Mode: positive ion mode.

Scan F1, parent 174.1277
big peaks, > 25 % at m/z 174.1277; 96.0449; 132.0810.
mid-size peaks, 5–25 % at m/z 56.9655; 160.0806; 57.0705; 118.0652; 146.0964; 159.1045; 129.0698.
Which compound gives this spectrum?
Ion formula C12H16N+; adduct and structure open. Estimated probability 0.98. Elutes at 188 s.
Annotated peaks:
  174.1277: precursor
  159.1045: C11H13N+•
  146.0964: C10H12N+ (loss of C2H4)
  132.0810: C9H10N+ (loss of C3H6)
  129.0698: C10H9+ (loss of C2H7N)
  118.0652: C8H8N+ (loss of C4H8)
  57.0705: C4H9+
Possible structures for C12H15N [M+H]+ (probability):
  2,2,4-Trimethyl-1,2-dihydroquinoline, CC1=CC(C)(C)Nc2ccccc21: 0.38
  other: 0.62

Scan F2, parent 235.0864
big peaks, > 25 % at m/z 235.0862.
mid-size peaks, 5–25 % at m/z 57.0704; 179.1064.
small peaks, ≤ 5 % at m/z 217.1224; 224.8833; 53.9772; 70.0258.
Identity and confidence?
Tentative composition C15H11N2O+. A better scan would help confirm this. Elutes at 191 s.

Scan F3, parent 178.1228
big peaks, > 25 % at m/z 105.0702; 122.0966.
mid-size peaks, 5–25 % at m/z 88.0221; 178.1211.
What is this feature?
[M+H]+ of C11H15NO, probably N-Phenethylpropionamide, CCC(=O)NCCc1ccccc1. Likely class: Benzene and substituted derivatives. Estimated probability 0.77. Elutes at 192 s.
Annotated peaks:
  178.1211: precursor
  122.0966: C8H12N+ (*NCCc1ccccc1)
  105.0702: C8H9+ (*CCc1ccccc1)
Possible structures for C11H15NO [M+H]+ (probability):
  N-Phenethylpropionamide, CCC(=O)NCCc1ccccc1: 0.77
  other: 0.23

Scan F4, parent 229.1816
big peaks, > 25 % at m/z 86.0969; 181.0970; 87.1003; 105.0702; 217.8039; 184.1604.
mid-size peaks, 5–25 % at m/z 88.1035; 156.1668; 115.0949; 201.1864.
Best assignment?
Precursor loses CO to 201.1864, CH3NO to 184.1604. Elutes at 192 s.

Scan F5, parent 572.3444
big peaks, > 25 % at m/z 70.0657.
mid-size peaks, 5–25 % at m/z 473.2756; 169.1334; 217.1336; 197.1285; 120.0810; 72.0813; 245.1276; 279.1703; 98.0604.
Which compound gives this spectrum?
[M+H]+ of C30H45N5O6; a weak lead is CC(C)CC(NC(=O)C(Cc1ccccc1)NC(=O)C1CCCN1C(=O)C1CCCN1C(=O)C(N)C(C)C)C(=O)O or something close to it. Estimated probability 0.61. Elutes at 193 s.
Annotated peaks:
  473.2756: C25H37N4O5+ (loss of C5H9NO)
  279.1703: C15H23N2O3+
  245.1276: C12H15N5O+•
  217.1336: C13H17N2O+
  197.1285: C10H17N2O2+
  169.1334: C9H17N2O+
  120.0810: C8H10N+
  98.0604: C5H8NO+
  72.0813: C4H10N+
  70.0657: C4H8N+
Possible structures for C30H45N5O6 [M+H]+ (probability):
  CC(C)CC(NC(=O)C(Cc1ccccc1)NC(=O)C1CCCN1C(=O)C1CCCN1C(=O)C(N)C(C)C)C(=O)O: 0.61
  other: 0.39

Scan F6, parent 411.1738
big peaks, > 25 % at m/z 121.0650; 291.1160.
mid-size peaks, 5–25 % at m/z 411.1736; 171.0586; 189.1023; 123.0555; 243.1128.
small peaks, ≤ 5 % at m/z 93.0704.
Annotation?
Tentative composition C23H27N2O3S+. Estimated probability 0.55. Elutes at 197 s.
Annotated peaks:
  411.1736: precursor
  291.1160: C15H19N2O2S+
  243.1128: C14H15N2O2+
  189.1023: C11H13N2O+
  171.0586: C7H11N2OS+
  123.0555: C6H7N2O+
  121.0650: C8H9O+
  93.0704: C7H9+
Possible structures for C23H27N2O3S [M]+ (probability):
  CSCCC(=O)c1n(CCc2ccc(O)cc2)cc[n+]1CCc1ccc(O)cc1 (in silico): 0.14
  other: 0.86

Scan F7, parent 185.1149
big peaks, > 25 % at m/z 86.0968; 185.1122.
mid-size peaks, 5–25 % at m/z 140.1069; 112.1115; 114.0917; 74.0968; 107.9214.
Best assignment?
Small ions: 140.1069 C8H14NO+, 114.0917 C6H12NO+, 74.0968 C4H12N+. Elutes at 201 s.

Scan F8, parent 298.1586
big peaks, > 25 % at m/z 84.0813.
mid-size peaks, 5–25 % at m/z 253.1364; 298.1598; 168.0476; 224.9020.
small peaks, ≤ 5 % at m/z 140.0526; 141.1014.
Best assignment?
Precursor loses CH3NO to 253.1364. Ranked ion formulas (unconfirmed): C14H24N3O2S+ (67% of fragment height); C22H20N+ (33% of fragment height). If right, neutral C14H23N3O2S, [M+H]+. If C14H24N3O2S+: fragments: 253.1364 C13H21N2OS+, 168.0476 C8H10NOS+, 140.0526 C7H10NS+, 84.0813 C5H10N+. Elutes at 202 s.

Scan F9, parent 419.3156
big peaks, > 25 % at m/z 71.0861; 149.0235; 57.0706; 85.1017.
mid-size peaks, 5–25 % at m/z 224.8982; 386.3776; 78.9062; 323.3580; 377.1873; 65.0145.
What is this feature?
Likely formula C26H42O4 ([M+H]+, ion C26H43O4+). Estimated probability 0.96. Elutes at 202 s.
Annotated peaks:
  149.0235: C8H5O3+
  85.1017: C6H13+
  71.0861: C5H11+
  57.0706: C4H9+
Possible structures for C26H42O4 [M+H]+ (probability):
  Diisononyl phthalate, CC(C)CCCCCCOC(=O)c1ccccc1C(=O)OCCCCCCC(C)C: 0.30
  Bis(3,5,5-trimethylhexyl) phthalate, CC(CCOC(=O)c1ccccc1C(=O)OCCC(C)CC(C)(C)C)CC(C)(C)C: 0.05
  bis(2,4-dimethylheptyl) benzene-1,2-dicarboxylate, CCCC(C)CC(C)COC(=O)c1ccccc1C(=O)OCC(C)CC(C)CCC: 0.03
  other: 0.62

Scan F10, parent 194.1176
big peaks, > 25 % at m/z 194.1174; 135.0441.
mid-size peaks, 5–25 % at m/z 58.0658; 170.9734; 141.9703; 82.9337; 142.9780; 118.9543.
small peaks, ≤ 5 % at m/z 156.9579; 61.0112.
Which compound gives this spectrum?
Ion formula C11H16NO2+; adduct and structure open. A better scan would help confirm this. Estimated probability 0.98. Elutes at 203 s.
Annotated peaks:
  194.1174: precursor
  135.0441: C8H7O2+ (loss of C3H9N)
  58.0658: C3H8N+

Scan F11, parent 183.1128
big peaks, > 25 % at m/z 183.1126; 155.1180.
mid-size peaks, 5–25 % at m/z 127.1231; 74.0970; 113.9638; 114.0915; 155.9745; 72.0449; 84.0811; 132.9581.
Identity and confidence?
Tentative composition C9H15N2O2+. The call may need more than this one scan. Estimated probability 0.82. Elutes at 203 s.
Annotated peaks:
  183.1126: precursor
  155.1180: C8H15N2O+ (loss of CO)
  127.1231: C7H15N2+ (loss of C2O2)
  114.0915: C6H12NO+ (loss of C3H3NO)
  84.0811: C5H10N+ (loss of C4H5NO2)
  74.0970: C4H12N+
  72.0449: C3H6NO+
Possible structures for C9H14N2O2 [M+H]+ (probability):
  Cyclo(dehydroala-Leu), C=C1NC(=O)C(CC(C)C)NC1=O: 0.16
  Cyclo-(dehydroAla-Ile), C=C1NC(=O)C(C(C)CC)NC1=O: 0.03
  other: 0.81

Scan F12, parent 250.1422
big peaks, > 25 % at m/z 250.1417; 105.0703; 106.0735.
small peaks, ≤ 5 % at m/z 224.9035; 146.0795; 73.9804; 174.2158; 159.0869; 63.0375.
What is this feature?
Ion formula C17H17N2+; adduct and structure open. The selected precursor is its M+1 isotope peak. Estimated probability 0.91. Elutes at 204 s.

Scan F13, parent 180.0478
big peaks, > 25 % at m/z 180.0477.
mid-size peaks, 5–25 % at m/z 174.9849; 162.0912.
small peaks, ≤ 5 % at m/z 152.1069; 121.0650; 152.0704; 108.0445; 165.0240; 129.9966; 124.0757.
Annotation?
Tentative composition C9H10NOS+. Elutes at 209 s.

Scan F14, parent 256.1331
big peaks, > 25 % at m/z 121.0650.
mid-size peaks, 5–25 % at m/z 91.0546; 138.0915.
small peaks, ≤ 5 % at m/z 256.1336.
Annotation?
[M+H]+ of C16H17NO2; best candidate, uncertain: N-[2-(4-hydroxyphenyl)ethyl]-2-phenylacetamide, O=C(Cc1ccccc1)NCCc1ccc(O)cc1. Estimated probability 0.68. Elutes at 210 s.
Annotated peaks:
  256.1336: precursor
  138.0915: C8H12NO+
  121.0650: C8H9O+
  91.0546: C7H7+
Possible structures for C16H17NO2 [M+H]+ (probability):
  N-[2-(4-hydroxyphenyl)ethyl]-2-phenylacetamide, O=C(Cc1ccccc1)NCCc1ccc(O)cc1: 0.68
  other: 0.32

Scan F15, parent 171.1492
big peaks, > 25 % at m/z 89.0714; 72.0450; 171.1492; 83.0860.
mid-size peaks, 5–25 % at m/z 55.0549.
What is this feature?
Likely formula C9H18N2O ([M+H]+, ion C9H19N2O+). Estimated probability 0.90. Elutes at 218 s.
Annotated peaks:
  171.1492: precursor
  89.0714: C3H9N2O+ (loss of C6H10)
  83.0860: C6H11+ (loss of C3H8N2O)
  72.0450: C3H6NO+ (loss of C6H13N)
  55.0549: C4H7+
Possible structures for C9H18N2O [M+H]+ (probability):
  3-Cyclohexyl-1,1-dimethylurea, CN(C)C(=O)NC1CCCCC1: 0.28
  other: 0.72

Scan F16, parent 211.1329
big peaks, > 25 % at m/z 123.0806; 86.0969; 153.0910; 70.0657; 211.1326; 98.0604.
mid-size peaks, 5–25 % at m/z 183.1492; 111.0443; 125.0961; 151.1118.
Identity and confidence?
Precursor loses C2H4O2 to 151.1118. Small ions: 151.1118 C10H15O+, 125.0961 C8H13O+, 123.0806 C8H11O+, 111.0443 C6H7O2+, 86.0969 C5H12N+. Often a marker: 86.0969 (leucine or isoleucine immonium); isomers are possible. Elutes at 221 s.

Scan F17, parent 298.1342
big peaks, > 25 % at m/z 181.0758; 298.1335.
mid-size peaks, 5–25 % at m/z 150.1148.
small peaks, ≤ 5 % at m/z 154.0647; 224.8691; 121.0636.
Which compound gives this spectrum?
Tentative composition C20H16N3+. Estimated probability 0.74. Elutes at 222 s.
Annotated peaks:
  298.1335: precursor
  181.0758: C12H9N2+
  154.0647: C11H8N+
Possible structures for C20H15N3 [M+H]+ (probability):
  10-phenyl-7,8-dihydroimidazo[1,2-a][1,10]phenanthroline, c1ccc(-c2cn3c(n2)CCc2ccc4cccnc4c2-3)cc1: 0.20
  1-(1H-indol-3-ylmethyl)-9H-pyrido[3,4-b]indole, c1ccc2c(Cc3nccc4c3[nH]c3ccccc34)c[nH]c2c1: 0.04
  other: 0.76

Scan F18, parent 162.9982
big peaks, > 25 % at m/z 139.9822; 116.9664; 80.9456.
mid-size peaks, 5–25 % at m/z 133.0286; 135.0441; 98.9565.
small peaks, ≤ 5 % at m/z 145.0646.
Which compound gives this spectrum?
Likely inorganic or metal-containing ion. A better scan would help confirm this. Estimated probability 0.78. Elutes at 223 s.

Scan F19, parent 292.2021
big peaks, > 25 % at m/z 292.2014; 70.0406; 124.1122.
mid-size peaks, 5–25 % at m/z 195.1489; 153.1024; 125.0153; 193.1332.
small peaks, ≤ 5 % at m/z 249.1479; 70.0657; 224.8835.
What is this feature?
Ranked ion formulas (unconfirmed): C16H26N3O2+ (77% of fragment height). If right, neutral C16H25N3O2, [M+H]+. If C16H26N3O2+: main product ions: 195.1489 C11H19N2O+, 193.1332 C11H17N2O+, 153.1024 C8H13N2O+, 124.1122 C8H14N+, 70.0657 C4H8N+. Elutes at 226 s.

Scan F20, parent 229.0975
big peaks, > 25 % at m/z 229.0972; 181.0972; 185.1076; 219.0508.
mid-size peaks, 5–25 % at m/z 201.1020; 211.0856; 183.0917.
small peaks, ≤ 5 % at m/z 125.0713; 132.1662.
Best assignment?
Tentative composition C13H13N2O2+. Elutes at 228 s.

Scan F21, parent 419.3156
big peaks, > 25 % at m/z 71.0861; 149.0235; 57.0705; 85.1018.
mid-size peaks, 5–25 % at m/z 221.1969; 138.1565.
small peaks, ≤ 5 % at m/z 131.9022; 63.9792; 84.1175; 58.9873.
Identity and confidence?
Likely formula C26H42O4 ([M+H]+, ion C26H43O4+). Estimated probability 0.97. Elutes at 228 s.
Annotated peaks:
  149.0235: C8H5O3+
  85.1018: C6H13+
  71.0861: C5H11+
  57.0705: C4H9+
Possible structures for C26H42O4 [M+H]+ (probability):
  Diisononyl phthalate, CC(C)CCCCCCOC(=O)c1ccccc1C(=O)OCCCCCCC(C)C: 0.30
  Bis(3,5,5-trimethylhexyl) phthalate, CC(CCOC(=O)c1ccccc1C(=O)OCCC(C)CC(C)(C)C)CC(C)(C)C: 0.05
  bis(2,4-dimethylheptyl) benzene-1,2-dicarboxylate, CCCC(C)CC(C)COC(=O)c1ccccc1C(=O)OCC(C)CC(C)CCC: 0.03
  other: 0.62

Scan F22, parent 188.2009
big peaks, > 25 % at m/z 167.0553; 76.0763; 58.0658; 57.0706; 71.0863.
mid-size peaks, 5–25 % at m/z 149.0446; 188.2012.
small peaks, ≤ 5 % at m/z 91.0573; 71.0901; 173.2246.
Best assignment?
Likely formula C11H25NO ([M+H]+, ion C11H26NO+). Estimated probability 0.99. Elutes at 228 s.
Annotated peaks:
  188.2012: precursor
  76.0763: C3H10NO+
  71.0863: C5H11+
  58.0658: C3H8N+
  57.0706: C4H9+
Possible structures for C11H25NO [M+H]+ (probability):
  CCCCC(CC)COCCCN: 0.26
  3-(octan-3-ylamino)propan-1-ol, CCCCCC(CC)NCCCO: 0.12
  CCCCCC(CC)NCC(C)O (in silico): 0.09
  other: 0.53

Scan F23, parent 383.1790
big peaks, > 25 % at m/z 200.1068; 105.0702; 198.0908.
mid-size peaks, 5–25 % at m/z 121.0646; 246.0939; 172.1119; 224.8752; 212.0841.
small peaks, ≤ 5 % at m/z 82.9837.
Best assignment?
Tentative composition C22H27N2O2S+. Estimated probability 0.73. Elutes at 229 s.
Annotated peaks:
  200.1068: C13H14NO+
  198.0908: C13H12NO+
  172.1119: C12H14N+
  121.0646: C8H9O+
  105.0702: C8H9+

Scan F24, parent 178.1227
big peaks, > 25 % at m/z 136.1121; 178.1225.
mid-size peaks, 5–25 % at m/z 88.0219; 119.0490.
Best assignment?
Likely formula C11H15NO ([M+H]+, ion C11H16NO+). Estimated probability 0.82. Elutes at 230 s.
Annotated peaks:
  178.1225: precursor
  136.1121: C9H14N+ (loss of C2H2O)
  119.0490: C8H7O+ (loss of C3H9N)

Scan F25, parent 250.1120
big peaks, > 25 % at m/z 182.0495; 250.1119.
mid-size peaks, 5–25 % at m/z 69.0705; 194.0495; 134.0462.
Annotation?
[M+H]+ of C11H15N5S; best candidate, uncertain: N-(3-methylbut-2-enyl)-2-methylsulfanyl-7H-purin-6-amine, CSc1nc(NCC=C(C)C)c2[nH]cnc2n1. Estimated probability 0.62. Elutes at 234 s.
Annotated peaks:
  250.1119: precursor
  194.0495: C7H8N5S+ (loss of C4H8)
  182.0495: C6H8N5S+ (loss of C5H8)
  134.0462: C5H4N5+
  69.0705: C5H9+
Possible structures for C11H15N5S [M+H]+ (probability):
  N-(3-methylbut-2-enyl)-2-methylsulfanyl-7H-purin-6-amine, CSc1nc(NCC=C(C)C)c2[nH]cnc2n1: 0.62
  other: 0.38

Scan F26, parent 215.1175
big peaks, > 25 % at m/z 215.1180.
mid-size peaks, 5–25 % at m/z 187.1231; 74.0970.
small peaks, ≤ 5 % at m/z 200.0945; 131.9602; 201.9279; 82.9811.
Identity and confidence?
Tentative composition C13H15N2O+. Estimated probability 0.83. Elutes at 243 s.
Annotated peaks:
  215.1180: precursor
  200.0945: C12H12N2O+•
  187.1231: C12H15N2+ (loss of CO)

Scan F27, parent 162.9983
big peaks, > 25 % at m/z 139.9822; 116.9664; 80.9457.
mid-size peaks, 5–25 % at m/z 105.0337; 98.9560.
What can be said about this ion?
Likely inorganic or metal-containing ion. Estimated probability 0.80. Elutes at 244 s.

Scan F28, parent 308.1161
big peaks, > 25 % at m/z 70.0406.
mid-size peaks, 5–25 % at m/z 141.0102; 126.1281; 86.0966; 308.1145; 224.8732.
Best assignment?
Likely formula C15H18ClN3O2 ([M+H]+, ion C15H19ClN3O2+). Estimated probability 0.86. Elutes at 245 s.
Annotated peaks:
  308.1145: precursor
  141.0102: C7H6ClO+
  126.1281: C8H16N+
  86.0966: C5H12N+

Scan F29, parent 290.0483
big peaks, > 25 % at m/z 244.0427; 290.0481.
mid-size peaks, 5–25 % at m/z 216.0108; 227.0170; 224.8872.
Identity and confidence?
Likely formula C14H11NO4S ([M+H]+, ion C14H12NO4S+). Estimated probability 0.86. Elutes at 245 s.
Annotated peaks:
  290.0481: precursor
  244.0427: C13H10NO2S+ (loss of CH2O2)
  227.0170: C13H7O2S+ (loss of CH5NO2)
  216.0108: C11H6NO2S+ (loss of C3H6O2)

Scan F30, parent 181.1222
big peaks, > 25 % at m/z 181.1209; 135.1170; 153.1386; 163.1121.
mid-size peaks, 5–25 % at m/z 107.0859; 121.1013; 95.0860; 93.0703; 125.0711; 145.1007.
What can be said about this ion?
Precursor loses H2O to 163.1121, 2 H2O to 145.1007, CH2O2 to 135.1170, C2H4O2 to 121.1013. Small ions: 163.1121 C11H15O+, 135.1170 C10H15+, 125.0711 C6H9N2O+, 121.1013 C9H13+, 107.0859 C8H11+, 95.0860 C7H11+, 93.0703 C7H9+. Elutes at 250 s.

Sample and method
Organism or sample type: Escherichia coli
MS platform: Q Exactive HF
Preparation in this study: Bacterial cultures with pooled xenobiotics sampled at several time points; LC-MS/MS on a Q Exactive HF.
Method: Q Exactive HF
Time: time point 7
Project: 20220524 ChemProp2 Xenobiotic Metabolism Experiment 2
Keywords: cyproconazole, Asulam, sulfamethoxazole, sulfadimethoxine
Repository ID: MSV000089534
